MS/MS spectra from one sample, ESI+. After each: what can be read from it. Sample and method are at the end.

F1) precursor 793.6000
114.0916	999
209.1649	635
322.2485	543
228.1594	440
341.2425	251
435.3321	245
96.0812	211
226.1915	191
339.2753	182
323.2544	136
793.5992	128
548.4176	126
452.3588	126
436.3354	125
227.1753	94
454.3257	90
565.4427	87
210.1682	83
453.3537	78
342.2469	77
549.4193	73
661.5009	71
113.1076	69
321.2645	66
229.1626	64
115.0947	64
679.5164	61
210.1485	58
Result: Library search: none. Formula: undetermined. Small ions: 114.0916 C6H12NO+, 113.1076 C6H13N2+, 96.0812 C6H10N+. RT 2.4 min.

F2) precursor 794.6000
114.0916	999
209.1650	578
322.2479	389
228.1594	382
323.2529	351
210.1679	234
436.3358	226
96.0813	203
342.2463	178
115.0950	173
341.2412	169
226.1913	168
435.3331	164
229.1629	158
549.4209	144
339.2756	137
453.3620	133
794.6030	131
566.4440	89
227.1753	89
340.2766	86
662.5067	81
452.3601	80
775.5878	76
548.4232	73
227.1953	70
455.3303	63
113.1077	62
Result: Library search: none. Formula: undetermined. Small ions: 114.0916 C6H12NO+, 113.1077 C6H13N2+, 96.0813 C6H10N+. RT 2.4 min.

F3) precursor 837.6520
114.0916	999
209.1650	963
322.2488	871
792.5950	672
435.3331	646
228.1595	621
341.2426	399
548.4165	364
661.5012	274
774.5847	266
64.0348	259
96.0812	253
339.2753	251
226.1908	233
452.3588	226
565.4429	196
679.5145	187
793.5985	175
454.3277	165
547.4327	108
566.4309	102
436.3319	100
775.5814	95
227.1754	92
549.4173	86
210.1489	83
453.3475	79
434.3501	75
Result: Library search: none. Formula: undetermined. Small ions: 114.0916 C6H12NO+, 96.0812 C6H10N+. RT 2.4 min.

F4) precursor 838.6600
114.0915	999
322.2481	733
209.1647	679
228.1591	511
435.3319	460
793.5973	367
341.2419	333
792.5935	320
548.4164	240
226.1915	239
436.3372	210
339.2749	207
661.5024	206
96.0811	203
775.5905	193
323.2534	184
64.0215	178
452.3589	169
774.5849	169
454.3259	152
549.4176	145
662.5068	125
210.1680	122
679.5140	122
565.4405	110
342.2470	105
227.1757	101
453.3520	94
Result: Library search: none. Formula: undetermined. Small ions: 114.0915 C6H12NO+, 96.0811 C6H10N+. RT 2.4 min.

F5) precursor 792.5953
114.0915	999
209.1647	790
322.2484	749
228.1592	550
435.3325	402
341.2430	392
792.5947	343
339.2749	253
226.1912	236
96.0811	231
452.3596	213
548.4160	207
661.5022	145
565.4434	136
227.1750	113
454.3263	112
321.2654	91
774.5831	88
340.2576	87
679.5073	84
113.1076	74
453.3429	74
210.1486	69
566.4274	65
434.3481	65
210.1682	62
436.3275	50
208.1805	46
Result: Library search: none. Formula: undetermined. Small ions: 114.0915 C6H12NO+, 113.1076 C6H13N2+, 96.0811 C6H10N+. RT 2.5 min.

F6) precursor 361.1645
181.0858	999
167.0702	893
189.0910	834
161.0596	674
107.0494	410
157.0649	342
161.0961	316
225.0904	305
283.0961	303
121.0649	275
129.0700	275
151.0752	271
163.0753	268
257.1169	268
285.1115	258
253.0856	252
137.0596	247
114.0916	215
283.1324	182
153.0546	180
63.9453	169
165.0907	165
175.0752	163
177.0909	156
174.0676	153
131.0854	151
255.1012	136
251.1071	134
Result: The ion at 181.0858 would be the monomer if this is a proton-bound dimer. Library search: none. Formula: undetermined. Small ions: 153.0546 C8H9O3+, 131.0854 C10H11+, 129.0700 C10H9+, 121.0649 C8H9O+, 114.0916 C6H12NO+, 107.0494 C7H7O+. RT 2.5 min.

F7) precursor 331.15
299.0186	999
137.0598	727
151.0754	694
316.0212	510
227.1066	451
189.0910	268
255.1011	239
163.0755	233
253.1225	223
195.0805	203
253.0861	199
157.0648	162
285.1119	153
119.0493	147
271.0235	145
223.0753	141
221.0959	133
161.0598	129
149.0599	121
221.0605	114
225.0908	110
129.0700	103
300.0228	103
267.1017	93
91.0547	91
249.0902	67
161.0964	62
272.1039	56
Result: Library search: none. Formula: undetermined. Small ions: 129.0700 C10H9+, 91.0547 C7H7+. RT 2.5 min.

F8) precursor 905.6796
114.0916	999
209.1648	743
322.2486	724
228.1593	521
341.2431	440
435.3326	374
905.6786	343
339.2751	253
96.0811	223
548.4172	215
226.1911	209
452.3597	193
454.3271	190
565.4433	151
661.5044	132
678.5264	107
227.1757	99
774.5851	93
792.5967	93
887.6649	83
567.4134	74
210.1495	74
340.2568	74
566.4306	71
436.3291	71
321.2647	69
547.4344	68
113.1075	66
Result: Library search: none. Formula: undetermined. Small ions: 114.0916 C6H12NO+, 113.1075 C6H13N2+, 96.0811 C6H10N+. RT 2.5 min.

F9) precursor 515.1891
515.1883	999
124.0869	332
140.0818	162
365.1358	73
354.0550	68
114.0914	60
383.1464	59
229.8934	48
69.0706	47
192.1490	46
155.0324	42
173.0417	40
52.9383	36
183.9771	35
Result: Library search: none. Formula: undetermined. Small ions: 140.0818 C6H10N3O+, 124.0869 C6H10N3+, 114.0914 C6H12NO+. RT 2.5 min.

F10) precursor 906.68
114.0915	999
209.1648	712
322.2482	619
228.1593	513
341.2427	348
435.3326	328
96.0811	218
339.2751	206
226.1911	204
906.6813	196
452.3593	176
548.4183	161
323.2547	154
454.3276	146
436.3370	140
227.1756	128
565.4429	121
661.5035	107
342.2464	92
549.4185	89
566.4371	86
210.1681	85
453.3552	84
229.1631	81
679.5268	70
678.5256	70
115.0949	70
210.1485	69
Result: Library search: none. Formula: undetermined. Small ions: 114.0915 C6H12NO+, 96.0811 C6H10N+. RT 2.5 min.

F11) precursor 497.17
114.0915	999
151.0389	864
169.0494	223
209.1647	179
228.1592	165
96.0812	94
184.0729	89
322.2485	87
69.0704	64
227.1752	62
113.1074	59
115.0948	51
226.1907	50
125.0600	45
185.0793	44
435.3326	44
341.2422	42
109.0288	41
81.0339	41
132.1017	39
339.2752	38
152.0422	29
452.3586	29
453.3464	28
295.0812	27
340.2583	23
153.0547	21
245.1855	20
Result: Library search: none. Formula: undetermined. Small ions: 151.0389 C8H7O3+, 114.0915 C6H12NO+, 113.1074 C6H13N2+, 96.0812 C6H10N+, 69.0704 C5H9+. RT 2.5 min.

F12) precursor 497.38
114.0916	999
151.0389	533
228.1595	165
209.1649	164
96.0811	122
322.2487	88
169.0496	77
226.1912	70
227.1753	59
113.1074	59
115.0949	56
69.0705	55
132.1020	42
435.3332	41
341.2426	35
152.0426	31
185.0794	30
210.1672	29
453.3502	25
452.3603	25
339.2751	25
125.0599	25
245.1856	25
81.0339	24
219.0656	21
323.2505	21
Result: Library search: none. Formula: undetermined. Small ions: 114.0916 C6H12NO+, 113.1074 C6H13N2+, 96.0811 C6H10N+, 69.0705 C5H9+. RT 2.6 min.

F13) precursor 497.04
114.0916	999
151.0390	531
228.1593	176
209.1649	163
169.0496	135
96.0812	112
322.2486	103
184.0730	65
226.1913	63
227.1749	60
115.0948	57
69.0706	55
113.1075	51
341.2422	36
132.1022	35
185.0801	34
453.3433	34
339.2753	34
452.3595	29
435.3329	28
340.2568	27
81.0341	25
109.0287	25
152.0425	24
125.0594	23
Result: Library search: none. Formula: undetermined. Small ions: 114.0916 C6H12NO+, 113.1075 C6H13N2+, 96.0812 C6H10N+, 69.0706 C5H9+. RT 2.6 min.

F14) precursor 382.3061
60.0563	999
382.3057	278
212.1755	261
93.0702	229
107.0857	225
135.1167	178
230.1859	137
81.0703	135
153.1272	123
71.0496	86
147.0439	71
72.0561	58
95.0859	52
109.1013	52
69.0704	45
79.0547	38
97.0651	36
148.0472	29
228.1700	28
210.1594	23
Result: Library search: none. Formula: undetermined. Small ions: 109.1013 C8H13+, 107.0857 C8H11+, 95.0859 C7H11+, 93.0702 C7H9+, 81.0703 C6H9+, 72.0561 C2H6N3+, 71.0496 C4H7O+. RT 2.6 min.

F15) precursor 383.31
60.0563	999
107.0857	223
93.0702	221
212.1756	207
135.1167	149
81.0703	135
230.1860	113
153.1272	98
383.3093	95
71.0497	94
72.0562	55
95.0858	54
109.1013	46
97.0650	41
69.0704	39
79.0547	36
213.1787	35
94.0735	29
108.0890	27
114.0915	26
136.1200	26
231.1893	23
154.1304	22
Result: Ion formula probably C21H40N3O3+. What was isolated is the M+1 isotope of that ion. (p = 0.67). RT 2.6 min.

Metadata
Organism: Euphorbiaceae
MS platform: Q-Exactive Plus
Preparation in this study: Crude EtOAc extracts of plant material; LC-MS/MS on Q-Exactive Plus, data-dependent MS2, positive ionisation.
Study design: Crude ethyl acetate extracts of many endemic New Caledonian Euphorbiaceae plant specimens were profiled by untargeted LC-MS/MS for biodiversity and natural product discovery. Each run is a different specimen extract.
Method: Q-Exactive Plus, ddMS2, positive mode
Material: plant crude extract
Setting: New Caledonia
Extract: ethyl acetate
Project: New Caledonian Euphorbiaceae part2
